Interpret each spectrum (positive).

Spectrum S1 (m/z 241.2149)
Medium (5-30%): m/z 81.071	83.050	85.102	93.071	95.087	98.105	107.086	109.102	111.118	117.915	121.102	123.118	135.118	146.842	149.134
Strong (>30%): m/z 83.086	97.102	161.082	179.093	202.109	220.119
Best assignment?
Tentative composition C15H29O2+. Much of the strong signal is not assigned to this ion. Elutes at 0.2 min.

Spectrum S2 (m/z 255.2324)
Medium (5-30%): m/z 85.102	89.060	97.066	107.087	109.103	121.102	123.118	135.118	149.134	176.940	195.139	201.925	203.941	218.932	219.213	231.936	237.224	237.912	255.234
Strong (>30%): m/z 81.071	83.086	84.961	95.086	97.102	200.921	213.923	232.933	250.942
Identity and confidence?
Composition C16H31O2+; not identified further. Much of the strong signal is not assigned to this ion. Elutes at 0.7 min.

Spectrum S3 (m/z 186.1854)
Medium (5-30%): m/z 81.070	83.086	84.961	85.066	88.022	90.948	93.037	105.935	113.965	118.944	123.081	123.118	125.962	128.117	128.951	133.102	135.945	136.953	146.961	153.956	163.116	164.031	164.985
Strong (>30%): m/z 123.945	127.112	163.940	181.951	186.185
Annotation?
Likely formula C11H24NO ([M]+, ion C11H24NO+). Much of the strong signal is not assigned to this ion. Elutes at 2.6 min.

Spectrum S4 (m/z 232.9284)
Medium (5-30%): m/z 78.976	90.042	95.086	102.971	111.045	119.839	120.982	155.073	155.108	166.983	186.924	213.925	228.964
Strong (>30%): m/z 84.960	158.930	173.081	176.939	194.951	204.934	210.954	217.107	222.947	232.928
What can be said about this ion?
Likely inorganic or metal-containing ion. (p = 0.80). Elutes at 0.7 min.

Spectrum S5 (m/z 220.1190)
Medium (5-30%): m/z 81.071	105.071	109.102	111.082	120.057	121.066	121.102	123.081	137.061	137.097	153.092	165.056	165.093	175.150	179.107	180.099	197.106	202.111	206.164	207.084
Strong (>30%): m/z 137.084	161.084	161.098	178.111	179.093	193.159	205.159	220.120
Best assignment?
Tentative composition C10H14N5O+. This ion alone may not settle the call. Elutes at 0.4 min.

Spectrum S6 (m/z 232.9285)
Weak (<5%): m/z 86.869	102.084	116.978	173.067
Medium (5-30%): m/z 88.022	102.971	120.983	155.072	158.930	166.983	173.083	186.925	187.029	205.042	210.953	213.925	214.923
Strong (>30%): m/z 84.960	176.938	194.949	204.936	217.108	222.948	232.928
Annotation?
Likely inorganic or metal-containing ion. (p = 0.80). Elutes at 1.7 min.

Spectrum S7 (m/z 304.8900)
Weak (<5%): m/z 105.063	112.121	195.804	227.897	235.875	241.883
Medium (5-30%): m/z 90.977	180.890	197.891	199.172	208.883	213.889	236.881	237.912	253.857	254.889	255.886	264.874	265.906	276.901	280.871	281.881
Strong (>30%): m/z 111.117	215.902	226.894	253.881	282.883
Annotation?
Likely inorganic or metal-containing ion. (p = 0.80). Elutes at 0.6 min.

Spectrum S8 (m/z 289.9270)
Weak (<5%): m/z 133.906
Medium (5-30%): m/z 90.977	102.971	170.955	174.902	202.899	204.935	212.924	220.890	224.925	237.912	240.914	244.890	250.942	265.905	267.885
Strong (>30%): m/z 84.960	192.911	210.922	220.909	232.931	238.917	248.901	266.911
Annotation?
Likely inorganic or metal-containing ion. (p = 0.80). Elutes at 0.6 min.

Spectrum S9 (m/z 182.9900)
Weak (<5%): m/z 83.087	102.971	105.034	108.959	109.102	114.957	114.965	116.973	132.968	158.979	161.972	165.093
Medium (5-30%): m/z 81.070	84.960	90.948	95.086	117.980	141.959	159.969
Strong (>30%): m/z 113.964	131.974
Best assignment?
Likely inorganic or metal-containing ion. (p = 0.80). Elutes at 2.1 min.

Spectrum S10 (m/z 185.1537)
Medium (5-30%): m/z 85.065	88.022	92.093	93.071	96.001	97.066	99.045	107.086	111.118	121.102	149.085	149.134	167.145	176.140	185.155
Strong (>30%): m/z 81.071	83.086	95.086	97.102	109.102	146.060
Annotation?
Likely formula C11H20O2 ([M+H]+, ion C11H21O2+). (p = 0.83). Elutes at 0.3 min.
Assigned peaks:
- 185.155: C11H21O2+ (precursor)
- 167.145: C11H19O+ (H2O lost)
- 149.134: C11H17+ (2 H2O lost)
- 121.102: C9H13+ (C2H8O2 lost)
- 111.118: C8H15+ (C3H6O2 lost)
- 109.102: C8H13+ (C3H8O2 lost)
- 107.086: C8H11+ (C3H10O2 lost)
- 99.045: C5H7O2+ (C6H14 lost)
- 97.102: C7H13+ (C4H8O2 lost)
- 97.066: C6H9O+ (C5H12O lost)
- 95.086: C7H11+ (C4H10O2 lost)
- 93.071: C7H9+ (C4H12O2 lost)
- 85.065: C5H9O+
- 83.086: C6H11+
- 81.071: C6H9+

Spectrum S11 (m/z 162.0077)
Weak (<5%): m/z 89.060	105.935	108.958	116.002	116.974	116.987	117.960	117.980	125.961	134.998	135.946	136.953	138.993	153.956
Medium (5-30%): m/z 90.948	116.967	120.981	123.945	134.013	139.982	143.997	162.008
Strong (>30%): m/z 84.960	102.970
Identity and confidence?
Likely inorganic or metal-containing ion. (p = 0.80). Elutes at 0.9 min.

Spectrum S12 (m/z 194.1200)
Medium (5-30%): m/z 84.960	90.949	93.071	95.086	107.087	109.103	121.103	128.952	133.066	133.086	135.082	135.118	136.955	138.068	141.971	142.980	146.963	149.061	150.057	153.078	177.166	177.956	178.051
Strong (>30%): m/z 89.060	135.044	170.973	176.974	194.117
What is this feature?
Precursor loses C2H7N to 149.061. Low-mass fragments fit 121.103 C9H13+, 109.103 C8H13+, 107.087 C8H11+, 95.086 C7H11+, 93.071 C7H9+, 89.060 C4H9O2+. Commonly read as 89.060 (polyethylene glycol unit), though other structures fit. Elutes at 1.3 min.

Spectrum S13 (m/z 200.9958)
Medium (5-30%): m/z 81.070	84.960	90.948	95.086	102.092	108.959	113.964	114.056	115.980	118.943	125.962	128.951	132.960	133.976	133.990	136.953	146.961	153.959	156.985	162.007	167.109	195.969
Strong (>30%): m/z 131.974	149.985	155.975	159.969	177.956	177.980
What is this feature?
Likely inorganic or metal-containing ion. (p = 0.80). Elutes at 0.7 min.

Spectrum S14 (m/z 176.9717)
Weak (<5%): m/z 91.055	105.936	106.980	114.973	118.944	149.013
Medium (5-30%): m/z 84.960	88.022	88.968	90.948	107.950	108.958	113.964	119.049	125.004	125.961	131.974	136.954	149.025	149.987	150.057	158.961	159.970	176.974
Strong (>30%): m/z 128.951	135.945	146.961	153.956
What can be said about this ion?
Likely inorganic or metal-containing ion. (p = 0.80). Elutes at 1.6 min.

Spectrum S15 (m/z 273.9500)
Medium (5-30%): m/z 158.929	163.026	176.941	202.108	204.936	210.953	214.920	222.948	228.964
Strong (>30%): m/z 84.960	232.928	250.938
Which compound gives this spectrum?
Likely inorganic or metal-containing ion. (p = 0.80). Elutes at 2.8 min.

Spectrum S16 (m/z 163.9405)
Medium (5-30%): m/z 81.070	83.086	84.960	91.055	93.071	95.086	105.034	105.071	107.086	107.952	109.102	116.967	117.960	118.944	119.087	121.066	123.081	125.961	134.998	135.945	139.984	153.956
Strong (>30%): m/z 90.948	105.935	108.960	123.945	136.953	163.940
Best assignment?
Probably not a sample metabolite as such: iron adduct ion, FeC2H4O5+. (p = 0.95). Elutes at 1.3 min.

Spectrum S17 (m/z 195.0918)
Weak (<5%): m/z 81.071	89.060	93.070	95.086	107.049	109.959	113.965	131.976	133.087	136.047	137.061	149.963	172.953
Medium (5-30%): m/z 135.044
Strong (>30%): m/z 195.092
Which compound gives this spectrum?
Low-mass fragments fit 93.070 C7H9+. Elutes at 2.4 min.

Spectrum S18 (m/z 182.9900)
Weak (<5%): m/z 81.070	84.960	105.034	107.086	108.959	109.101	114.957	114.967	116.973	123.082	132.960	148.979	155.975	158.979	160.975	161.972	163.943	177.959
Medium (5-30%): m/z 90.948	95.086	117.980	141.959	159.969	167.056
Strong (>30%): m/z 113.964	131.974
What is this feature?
Likely inorganic or metal-containing ion. (p = 0.80). Elutes at 1.1 min.

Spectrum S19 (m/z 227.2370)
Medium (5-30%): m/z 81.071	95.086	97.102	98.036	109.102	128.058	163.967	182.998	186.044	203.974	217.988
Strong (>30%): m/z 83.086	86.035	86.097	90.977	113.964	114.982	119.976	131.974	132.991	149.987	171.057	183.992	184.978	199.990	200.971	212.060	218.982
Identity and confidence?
Low-mass fragments fit 97.102 C7H13+, 83.086 C6H11+. Elutes at 0.5 min.

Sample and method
Mass spectrometer: Q Exactive
Run type: blank
Dataset: hair follicles propimycin detection
Accession: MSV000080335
